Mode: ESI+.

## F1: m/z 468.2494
(104.994, 38),(147.044, 97) = C9H7O2+,(164.032, 33),(177.054, 240) = C10H9O3+,(204.102, 606) = C12H14NO2+,(234.113, 47) = C13H16NO3+,(248.128, 60) = C14H18NO3+,(275.175, 61) = C16H23N2O2+ (loss of C10H11NO3),(292.201, 159) = C16H26N3O2+ (loss of C10H8O3),(322.212, 165) = C17H28N3O3+ (loss of C9H6O2),(337.102, 61),(468.249, 999) = precursor
Annotation?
[M+H]+ of C26H33N3O5; a weak lead is COc1cc(C=CC(=O)N(CCCCN)CCCNC(=O)C=Cc2ccc(O)cc2)ccc1O or something close to it. Observed at 251 s.
Chance of each structure for C26H33N3O5 [M+H]+: COc1cc(C=CC(=O)N(CCCCN)CCCNC(=O)C=Cc2ccc(O)cc2)ccc1O: 24% | COc1cc(C=CC(=O)NCCCCNCCCNC(=O)C=Cc2ccc(O)cc2)ccc1O: 8% | COc1cc(C=CC(=O)NCCCCN(CCCN)C(=O)C=Cc2ccc(O)cc2)ccc1O: 3% | other: 65%

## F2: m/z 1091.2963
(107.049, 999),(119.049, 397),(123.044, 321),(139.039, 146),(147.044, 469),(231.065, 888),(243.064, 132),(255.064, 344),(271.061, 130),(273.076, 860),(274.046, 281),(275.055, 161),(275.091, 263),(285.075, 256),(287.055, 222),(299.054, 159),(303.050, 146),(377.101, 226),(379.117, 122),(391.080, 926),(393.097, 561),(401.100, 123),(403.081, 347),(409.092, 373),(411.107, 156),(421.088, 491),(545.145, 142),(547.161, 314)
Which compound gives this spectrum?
By mass alone: 123.044 C7H7O2+, 107.049 C7H7O+. Observed at 263 s.

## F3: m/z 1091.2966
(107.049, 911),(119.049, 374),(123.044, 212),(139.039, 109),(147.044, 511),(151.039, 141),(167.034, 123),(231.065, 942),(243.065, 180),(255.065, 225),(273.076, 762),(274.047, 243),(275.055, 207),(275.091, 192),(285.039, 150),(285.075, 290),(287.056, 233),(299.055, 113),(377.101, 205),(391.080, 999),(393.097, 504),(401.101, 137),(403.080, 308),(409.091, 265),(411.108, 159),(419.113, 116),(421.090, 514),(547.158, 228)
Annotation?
By mass alone: 139.039 C7H7O3+, 123.044 C7H7O2+, 107.049 C7H7O+. Observed at 266 s.

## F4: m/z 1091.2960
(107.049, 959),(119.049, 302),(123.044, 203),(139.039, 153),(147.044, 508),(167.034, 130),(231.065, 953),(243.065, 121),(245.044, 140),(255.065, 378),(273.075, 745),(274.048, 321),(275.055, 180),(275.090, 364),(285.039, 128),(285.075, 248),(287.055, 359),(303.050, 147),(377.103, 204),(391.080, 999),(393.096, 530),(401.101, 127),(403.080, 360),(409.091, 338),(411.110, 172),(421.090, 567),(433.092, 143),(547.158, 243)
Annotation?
By mass alone: 123.044 C7H7O2+, 107.049 C7H7O+. Observed at 248 s.

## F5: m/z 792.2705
(176.047, 43),(177.055, 65) = C10H9O3+,(181.086, 49) = C10H13O3+,(191.071, 57) = C11H11O3+,(205.050, 151) = C11H9O4+,(206.057, 152) = C11H10O4+•,(207.065, 999) = C11H11O4+,(209.081, 201) = C11H13O4+,(210.089, 90),(351.109, 64) = C17H19O8+,(367.104, 50) = C17H19O9+,(369.119, 83) = C17H21O9+,(385.130, 51) = C21H21O7+,(521.128, 146) = C24H25O13+
Annotation?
Ion formula probably C37H46NO18+. A better scan would help confirm this. Observed at 260 s.

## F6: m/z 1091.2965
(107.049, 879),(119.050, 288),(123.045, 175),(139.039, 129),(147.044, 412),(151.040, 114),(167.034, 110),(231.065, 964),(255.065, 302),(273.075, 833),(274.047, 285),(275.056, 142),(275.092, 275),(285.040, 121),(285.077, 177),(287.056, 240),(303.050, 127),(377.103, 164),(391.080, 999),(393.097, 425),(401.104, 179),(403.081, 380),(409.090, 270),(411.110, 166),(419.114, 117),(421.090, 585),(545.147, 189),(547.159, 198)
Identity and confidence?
By mass alone: 139.039 C7H7O3+, 123.045 C7H7O2+, 107.049 C7H7O+. Observed at 252 s.

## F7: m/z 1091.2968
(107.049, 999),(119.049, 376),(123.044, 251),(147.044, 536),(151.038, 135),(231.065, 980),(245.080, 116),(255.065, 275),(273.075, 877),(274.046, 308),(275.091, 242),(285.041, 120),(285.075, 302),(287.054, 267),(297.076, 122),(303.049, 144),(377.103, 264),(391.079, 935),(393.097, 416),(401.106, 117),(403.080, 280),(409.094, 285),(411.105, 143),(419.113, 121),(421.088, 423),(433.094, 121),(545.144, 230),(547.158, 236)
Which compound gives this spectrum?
By mass alone: 123.044 C7H7O2+, 107.049 C7H7O+. Observed at 265 s.

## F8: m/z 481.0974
(85.029, 61) = C4H5O2+,(149.060, 87) = C9H9O2+,(153.091, 54) = C9H13O2+,(177.055, 138) = C10H9O3+,(178.058, 93),(181.086, 137) = C10H13O3+,(182.089, 80),(209.081, 999) = C11H13O4+,(210.084, 853),(319.044, 928) = C15H11O8+ (loss of C6H10O5)
Best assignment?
[M+H]+ of C21H20O13; probably Myricetin-3-O-galactoside, O=c1c(OC2OC(CO)C(O)C(O)C2O)c(-c2cc(O)c(O)c(O)c2)oc2cc(O)cc(O)c12 or a near isomer. Observed at 250 s.
Chance of each structure for C21H20O13 [M+H]+: Myricetin-3-O-galactoside, O=c1c(OC2OC(CO)C(O)C(O)C2O)c(-c2cc(O)c(O)c(O)c2)oc2cc(O)cc(O)c12: 16% | other: 84%

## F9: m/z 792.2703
(176.047, 51),(177.054, 52) = C10H9O3+,(191.070, 97) = C11H11O3+,(205.049, 157) = C11H9O4+,(206.057, 168) = C11H10O4+•,(207.065, 999) = C11H11O4+,(209.081, 183) = C11H13O4+,(210.089, 117) = C11H14O4+•,(351.107, 76) = C17H19O8+,(367.102, 75) = C17H19O9+,(369.117, 121) = C17H21O9+,(385.126, 61),(521.129, 238) = C24H25O13+
Annotation?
Ion formula probably C37H46NO18+. A better scan would help confirm this. Observed at 262 s.

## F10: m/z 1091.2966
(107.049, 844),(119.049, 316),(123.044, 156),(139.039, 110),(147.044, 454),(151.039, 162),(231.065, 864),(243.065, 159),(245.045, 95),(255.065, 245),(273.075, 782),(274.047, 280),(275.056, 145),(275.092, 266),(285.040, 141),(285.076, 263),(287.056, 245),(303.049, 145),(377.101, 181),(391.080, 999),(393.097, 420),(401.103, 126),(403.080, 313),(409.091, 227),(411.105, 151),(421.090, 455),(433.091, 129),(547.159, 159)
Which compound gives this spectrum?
By mass alone: 139.039 C7H7O3+, 107.049 C7H7O+. Observed at 256 s.

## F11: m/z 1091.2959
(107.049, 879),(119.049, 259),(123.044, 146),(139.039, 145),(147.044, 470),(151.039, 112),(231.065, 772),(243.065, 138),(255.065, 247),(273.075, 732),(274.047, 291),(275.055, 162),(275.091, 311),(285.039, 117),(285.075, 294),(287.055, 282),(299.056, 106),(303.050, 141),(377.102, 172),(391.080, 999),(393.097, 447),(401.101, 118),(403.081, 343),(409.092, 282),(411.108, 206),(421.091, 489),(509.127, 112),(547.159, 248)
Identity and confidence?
By mass alone: 139.039 C7H7O3+, 107.049 C7H7O+. Observed at 249 s.

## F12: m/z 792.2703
(175.040, 41) = C10H7O3+,(176.046, 63),(177.055, 54) = C10H9O3+,(181.086, 42) = C10H13O3+,(191.070, 78) = C11H11O3+,(205.049, 169) = C11H9O4+,(206.057, 169) = C11H10O4+•,(207.065, 999) = C11H11O4+,(209.081, 270) = C11H13O4+,(210.090, 132),(351.106, 76) = C17H19O8+,(367.101, 71),(369.119, 106) = C17H21O9+,(521.128, 211) = C24H25O13+
What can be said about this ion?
Ion formula probably C37H46NO18+. A better scan would help confirm this. Observed at 259 s.

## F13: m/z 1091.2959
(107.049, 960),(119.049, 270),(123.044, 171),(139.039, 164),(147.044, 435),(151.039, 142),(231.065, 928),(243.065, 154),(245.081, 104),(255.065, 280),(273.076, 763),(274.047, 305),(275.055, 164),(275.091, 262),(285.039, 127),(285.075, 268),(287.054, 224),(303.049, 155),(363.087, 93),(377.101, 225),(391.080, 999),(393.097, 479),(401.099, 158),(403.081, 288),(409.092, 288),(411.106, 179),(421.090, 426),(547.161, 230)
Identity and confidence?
By mass alone: 139.039 C7H7O3+, 107.049 C7H7O+. Observed at 251 s.

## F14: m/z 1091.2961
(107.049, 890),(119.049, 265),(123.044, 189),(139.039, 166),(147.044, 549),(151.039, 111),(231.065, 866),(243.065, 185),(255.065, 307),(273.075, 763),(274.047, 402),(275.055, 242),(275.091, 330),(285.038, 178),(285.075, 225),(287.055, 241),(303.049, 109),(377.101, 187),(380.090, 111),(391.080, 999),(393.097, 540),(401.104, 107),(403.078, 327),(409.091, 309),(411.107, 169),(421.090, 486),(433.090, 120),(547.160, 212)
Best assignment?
By mass alone: 139.039 C7H7O3+, 123.044 C7H7O2+, 107.049 C7H7O+. Observed at 246 s.

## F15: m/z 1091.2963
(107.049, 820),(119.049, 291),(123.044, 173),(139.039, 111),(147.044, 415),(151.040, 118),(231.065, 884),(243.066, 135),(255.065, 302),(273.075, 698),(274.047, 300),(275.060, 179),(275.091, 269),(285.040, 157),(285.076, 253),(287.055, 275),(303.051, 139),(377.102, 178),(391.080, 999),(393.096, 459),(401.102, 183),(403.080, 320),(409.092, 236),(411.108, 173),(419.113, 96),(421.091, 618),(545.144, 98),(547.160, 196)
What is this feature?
By mass alone: 139.039 C7H7O3+, 107.049 C7H7O+. Observed at 259 s.

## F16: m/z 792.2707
(149.059, 51) = C9H9O2+,(176.046, 42),(177.054, 72) = C10H9O3+,(191.070, 69) = C11H11O3+,(205.049, 160) = C11H9O4+,(206.057, 172) = C11H10O4+•,(207.065, 999) = C11H11O4+,(209.081, 211) = C11H13O4+,(210.089, 111) = C11H14O4+•,(351.107, 81) = C17H19O8+,(367.101, 68) = C17H19O9+,(369.117, 109) = C17H21O9+,(385.127, 44) = C21H21O7+,(521.130, 248) = C24H25O13+
What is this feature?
Ion formula probably C37H46NO18+. A better scan would help confirm this. Observed at 258 s.

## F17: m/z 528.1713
(85.029, 219) = C4H5O2+,(97.029, 285) = C5H5O2+,(99.045, 44) = C5H7O2+,(107.049, 40) = C7H7O+,(109.029, 106) = C6H5O2+,(127.039, 287) = C6H7O3+,(145.049, 343) = C6H9O4+,(149.060, 382) = C9H9O2+,(151.075, 54) = C9H11O2+,(163.076, 47) = C10H11O2+,(167.070, 999) = C9H11O3+,(177.054, 128) = C10H9O3+,(179.070, 43) = C10H11O3+,(191.070, 91) = C11H11O3+,(195.065, 268) = C10H11O4+,(213.075, 51),(275.091, 97) = C15H15O5+,(293.100, 123),(311.111, 50),(321.096, 85) = C16H17O7+,(339.106, 212) = C16H19O8+ (loss of C7H11NO5)
Identity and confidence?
Likely formula C23H26O13 ([M+NH4]+, ion C23H30NO13+). Observed at 260 s.

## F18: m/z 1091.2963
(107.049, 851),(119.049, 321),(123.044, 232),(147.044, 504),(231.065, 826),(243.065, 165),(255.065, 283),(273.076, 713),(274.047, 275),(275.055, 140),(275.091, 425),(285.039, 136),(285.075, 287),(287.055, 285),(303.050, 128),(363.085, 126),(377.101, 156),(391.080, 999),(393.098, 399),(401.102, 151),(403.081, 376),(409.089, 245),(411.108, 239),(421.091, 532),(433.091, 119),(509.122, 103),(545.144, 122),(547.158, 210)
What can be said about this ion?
By mass alone: 107.049 C7H7O+. Observed at 260 s.

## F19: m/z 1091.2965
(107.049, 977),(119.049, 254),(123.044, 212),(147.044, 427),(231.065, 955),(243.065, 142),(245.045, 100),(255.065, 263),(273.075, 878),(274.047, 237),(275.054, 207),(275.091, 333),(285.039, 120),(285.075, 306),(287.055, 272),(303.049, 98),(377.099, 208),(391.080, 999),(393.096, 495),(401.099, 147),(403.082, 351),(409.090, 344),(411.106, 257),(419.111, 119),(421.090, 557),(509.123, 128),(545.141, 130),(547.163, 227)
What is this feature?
By mass alone: 123.044 C7H7O2+, 107.049 C7H7O+. Observed at 255 s.

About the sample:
Species: Goeppertia zebrina
Instrument: Orbitrap Fusion
This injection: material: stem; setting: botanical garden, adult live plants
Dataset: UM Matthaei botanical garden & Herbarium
